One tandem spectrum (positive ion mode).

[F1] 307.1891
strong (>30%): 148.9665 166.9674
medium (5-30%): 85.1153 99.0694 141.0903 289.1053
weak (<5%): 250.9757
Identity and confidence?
The ion is C18H27O4+. This scan alone may not settle the call. Much of the strong signal is not assigned to this ion. It comes off at 923 s.

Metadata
Mass spectrometer: LTQ Velos ETD
Run type: pooled QC
Method: lipidomics LC-MS/MS positive mode
Title: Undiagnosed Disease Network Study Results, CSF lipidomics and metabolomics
